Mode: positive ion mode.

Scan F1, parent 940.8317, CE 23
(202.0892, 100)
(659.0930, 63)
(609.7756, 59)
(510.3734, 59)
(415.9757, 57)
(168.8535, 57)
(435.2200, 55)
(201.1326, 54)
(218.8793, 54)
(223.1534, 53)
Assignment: Ion formula probably C60H110NO6+. tR 11.8 min.

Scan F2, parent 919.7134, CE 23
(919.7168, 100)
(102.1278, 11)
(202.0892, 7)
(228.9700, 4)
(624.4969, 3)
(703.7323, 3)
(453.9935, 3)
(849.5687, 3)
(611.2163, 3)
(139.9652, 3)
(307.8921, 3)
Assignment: Ion formula probably C57H100KO6+. This ion alone may not settle the call. tR 11.8 min.

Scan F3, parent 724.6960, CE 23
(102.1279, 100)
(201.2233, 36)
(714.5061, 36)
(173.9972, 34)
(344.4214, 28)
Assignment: Ion formula probably C49H90NO2+. Some main peaks are unassigned, so the spectrum may be mixed. tR 11.8 min.

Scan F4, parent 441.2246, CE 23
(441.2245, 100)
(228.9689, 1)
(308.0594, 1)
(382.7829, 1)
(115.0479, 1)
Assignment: Ion formula probably C24H34NaO6+. This ion alone may not settle the call. tR 11.8 min.

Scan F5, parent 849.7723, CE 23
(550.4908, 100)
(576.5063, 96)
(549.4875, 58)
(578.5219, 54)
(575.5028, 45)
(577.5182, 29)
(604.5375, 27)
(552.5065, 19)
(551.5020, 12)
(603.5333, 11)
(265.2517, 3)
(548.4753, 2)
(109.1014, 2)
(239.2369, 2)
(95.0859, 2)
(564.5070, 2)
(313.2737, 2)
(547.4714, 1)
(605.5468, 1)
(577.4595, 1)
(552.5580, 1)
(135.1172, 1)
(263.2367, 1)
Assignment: The ion is C53H102NO6+. The selected precursor is its M+1 isotope peak. tR 11.8 min.

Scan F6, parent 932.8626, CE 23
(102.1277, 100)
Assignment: The ion is C59H114NO6+. This scan alone may not settle the call. (p = 0.92). tR 11.8 min.

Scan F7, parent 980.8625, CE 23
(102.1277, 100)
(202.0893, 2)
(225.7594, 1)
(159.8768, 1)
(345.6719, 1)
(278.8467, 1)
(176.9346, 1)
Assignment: Ion formula probably C63H114NO6+. (p = 0.74). tR 11.8 min.

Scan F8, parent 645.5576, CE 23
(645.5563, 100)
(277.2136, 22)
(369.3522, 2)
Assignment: A weak lead: CE 16:1, C43H74O2, [M+Na]+. (p = 0.69). tR 11.8 min.
Annotated peaks: 645.5563 C43H74NaO2+ (precursor) | 369.3522 C27H45+ | 277.2136 C16H30NaO2+

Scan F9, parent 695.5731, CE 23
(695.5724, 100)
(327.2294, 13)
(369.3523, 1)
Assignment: A weak lead: CE 20:4, C47H76O2, [M+Na]+. This ion alone may not settle the call. (p = 0.53). tR 11.8 min.
Annotated peaks: 695.5724 C47H76NaO2+ (precursor) | 369.3523 C27H45+ | 327.2294 C20H32NaO2+

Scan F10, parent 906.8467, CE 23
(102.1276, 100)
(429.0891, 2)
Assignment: Ion formula probably C57H112NO6+. Likely class: Glycerolipids. (p = 0.82). tR 11.8 min.

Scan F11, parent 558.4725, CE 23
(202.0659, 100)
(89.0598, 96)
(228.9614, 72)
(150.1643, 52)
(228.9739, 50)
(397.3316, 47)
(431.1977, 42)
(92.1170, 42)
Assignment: Ion formula probably C32H64NO6+. Some main peaks are unassigned, so the spectrum may be mixed. tR 11.8 min.

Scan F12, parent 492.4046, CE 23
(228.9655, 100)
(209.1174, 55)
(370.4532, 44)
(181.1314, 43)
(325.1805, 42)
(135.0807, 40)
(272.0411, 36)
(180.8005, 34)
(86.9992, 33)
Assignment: Ion formula probably C30H54NO4+. This scan alone may not settle the call. Some main peaks are unassigned, so the spectrum may be mixed. tR 11.7 min.

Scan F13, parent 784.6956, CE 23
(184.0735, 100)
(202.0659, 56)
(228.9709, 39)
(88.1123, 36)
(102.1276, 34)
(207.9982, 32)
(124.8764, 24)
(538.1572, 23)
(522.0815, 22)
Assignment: Unknown. tR 11.7 min.

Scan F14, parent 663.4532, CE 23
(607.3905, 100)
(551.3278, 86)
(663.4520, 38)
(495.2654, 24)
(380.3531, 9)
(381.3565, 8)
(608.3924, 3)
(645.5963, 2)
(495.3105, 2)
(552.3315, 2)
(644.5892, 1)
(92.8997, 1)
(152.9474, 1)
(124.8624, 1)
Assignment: [M+H]+ of C42H63O4P, probably Tris(2,4-di-tert-butylphenyl)phosphate, CC(C)(C)c1ccc(OP(=O)(Oc2ccc(C(C)(C)C)cc2C(C)(C)C)Oc2ccc(C(C)(C)C)cc2C(C)(C)C)c(C(C)(C)C)c1. Likely class: Organic phosphoric acids and derivatives. (p = 0.78). tR 11.7 min.
Chance of each structure for C42H63O4P [M+H]+: Tris(2,4-di-tert-butylphenyl)phosphate, CC(C)(C)c1ccc(OP(=O)(Oc2ccc(C(C)(C)C)cc2C(C)(C)C)Oc2ccc(C(C)(C)C)cc2C(C)(C)C)c(C(C)(C)C)c1 (78%) | other (22%)
Annotated peaks: 663.4520 C42H64O4P+ (precursor) | 607.3905 C38H56O4P+ (C4H8 lost) | 551.3278 C34H48O4P+ (C8H16 lost) | 495.2654 C30H40O4P+ (C12H24 lost)

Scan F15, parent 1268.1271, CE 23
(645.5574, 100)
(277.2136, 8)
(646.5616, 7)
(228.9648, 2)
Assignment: Ion formula probably C86H148NaO4+. Some main peaks are unassigned, so the spectrum may be mixed. tR 11.8 min.

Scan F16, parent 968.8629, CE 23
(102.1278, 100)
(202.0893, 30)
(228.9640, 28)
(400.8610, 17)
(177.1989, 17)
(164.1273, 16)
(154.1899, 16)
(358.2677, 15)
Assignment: Ion formula probably C62H114NO6+. This scan alone may not settle the call. tR 11.7 min.

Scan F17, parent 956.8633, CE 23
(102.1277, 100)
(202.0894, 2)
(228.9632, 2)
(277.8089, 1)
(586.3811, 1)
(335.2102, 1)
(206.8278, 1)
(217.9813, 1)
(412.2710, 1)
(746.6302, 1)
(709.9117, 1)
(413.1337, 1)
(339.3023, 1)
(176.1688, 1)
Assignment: Ion formula probably C61H114NO6+. Likely class: Glycerolipids. (p = 0.72). tR 11.8 min.

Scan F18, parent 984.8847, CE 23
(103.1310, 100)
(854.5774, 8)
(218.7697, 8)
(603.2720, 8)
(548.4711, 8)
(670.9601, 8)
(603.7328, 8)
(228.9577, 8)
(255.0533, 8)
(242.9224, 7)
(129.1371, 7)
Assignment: Ion formula probably C63H116NO6+. The selected precursor is its M+2 isotope peak. tR 11.7 min.

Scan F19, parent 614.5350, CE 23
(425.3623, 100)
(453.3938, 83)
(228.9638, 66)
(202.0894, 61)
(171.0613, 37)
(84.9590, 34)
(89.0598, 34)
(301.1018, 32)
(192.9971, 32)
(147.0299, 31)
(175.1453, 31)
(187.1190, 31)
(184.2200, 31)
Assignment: Ion formula probably C36H72NO6+. tR 11.8 min.

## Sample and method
Organism: Homo sapiens
Mass spectrometer: Thermo Orbitrap Exploris 240
Sample metadata: material: cultured fibroblast cells; treatment: mock infection; strain: HFF-hTERT fibroblasts; time: 24 hours post infection; chromatography: Reversed phase; Phenomenex Kinetex C18 (100 x 2.1mm,2.6um); infection status: Uninfected
Title: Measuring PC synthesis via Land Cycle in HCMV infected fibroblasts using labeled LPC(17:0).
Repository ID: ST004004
